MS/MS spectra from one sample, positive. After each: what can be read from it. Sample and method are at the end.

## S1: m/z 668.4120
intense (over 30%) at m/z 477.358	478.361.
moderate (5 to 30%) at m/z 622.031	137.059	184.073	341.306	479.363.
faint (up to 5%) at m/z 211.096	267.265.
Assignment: Ranked ion formulas (unconfirmed): C34H58N3O10+ (78% of fragment height). tR 7.9 min.

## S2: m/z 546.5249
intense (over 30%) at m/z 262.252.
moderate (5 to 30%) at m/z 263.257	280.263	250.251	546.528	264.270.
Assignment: A weak lead: Cer 36:2;O2, C36H69NO3, [M+H-H2O]+. tR 11.5 min.

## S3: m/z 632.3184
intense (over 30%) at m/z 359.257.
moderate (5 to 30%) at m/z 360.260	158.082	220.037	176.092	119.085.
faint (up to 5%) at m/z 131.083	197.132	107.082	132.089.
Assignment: Fragments with one fitting formula: 158.082 C7H12NO3+, 119.085 C9H11+. tR 6.4 min.

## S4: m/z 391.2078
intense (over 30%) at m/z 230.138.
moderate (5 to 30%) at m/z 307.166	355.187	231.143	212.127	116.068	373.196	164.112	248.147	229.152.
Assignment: Composition C17H31N2O8+; not identified further. A better scan would help confirm this. tR 1.6 min.

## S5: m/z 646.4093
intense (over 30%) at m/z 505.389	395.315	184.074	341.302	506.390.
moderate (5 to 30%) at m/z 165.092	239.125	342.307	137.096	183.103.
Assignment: Tentative composition C33H61NO9P+. tR 8.4 min.

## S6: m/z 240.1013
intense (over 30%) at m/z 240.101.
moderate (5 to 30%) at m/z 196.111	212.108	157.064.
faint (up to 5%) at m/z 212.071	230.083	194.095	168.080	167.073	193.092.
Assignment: Precursor loses CO to 212.108, C2H4 to 212.071, CO2 to 196.111, CH2O2 to 194.095. tR 0.6 min.

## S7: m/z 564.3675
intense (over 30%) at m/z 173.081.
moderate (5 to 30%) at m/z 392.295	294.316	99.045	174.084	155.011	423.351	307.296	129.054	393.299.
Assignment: Fragments with one fitting formula: 173.081 C8H13O4+, 99.045 C5H7O2+. tR 8.1 min.

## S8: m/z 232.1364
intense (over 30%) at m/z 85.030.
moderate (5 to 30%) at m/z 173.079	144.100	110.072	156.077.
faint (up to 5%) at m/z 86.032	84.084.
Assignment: No annotation. tR 0.7 min.

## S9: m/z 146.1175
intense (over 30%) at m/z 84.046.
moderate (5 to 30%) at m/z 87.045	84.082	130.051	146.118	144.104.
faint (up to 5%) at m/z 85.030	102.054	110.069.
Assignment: Composition C7H16NO2+; not identified further. A better scan would help confirm this. tR 0.3 min.

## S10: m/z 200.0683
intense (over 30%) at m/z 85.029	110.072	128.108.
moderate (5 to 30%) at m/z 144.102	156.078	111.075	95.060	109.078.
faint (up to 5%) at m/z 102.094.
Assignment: Ion C7H15KNO3+, likely [M+K]+ of C7H15NO3; structure open. This ion alone may not settle the call. tR 0.3 min.

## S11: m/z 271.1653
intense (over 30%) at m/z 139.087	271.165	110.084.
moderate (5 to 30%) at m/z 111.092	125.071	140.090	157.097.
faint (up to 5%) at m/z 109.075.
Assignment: Tentative composition C13H23N2O4+. This ion alone may not settle the call. tR 1.1 min.

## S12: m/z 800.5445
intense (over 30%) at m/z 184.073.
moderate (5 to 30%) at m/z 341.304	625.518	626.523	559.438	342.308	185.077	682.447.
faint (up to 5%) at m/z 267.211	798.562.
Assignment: Tentative composition C43H79NO10P+. tR 10.1 min.

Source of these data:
Source given for the study: food metagenome
Mass spectrometer: maXis
Sample metadata: material: food; extract: ethanol-water; method: C18 reverse phase, positive ESI, maXis Impact HD
Dataset: GFOP - Food - Plate1-26;28
MassIVE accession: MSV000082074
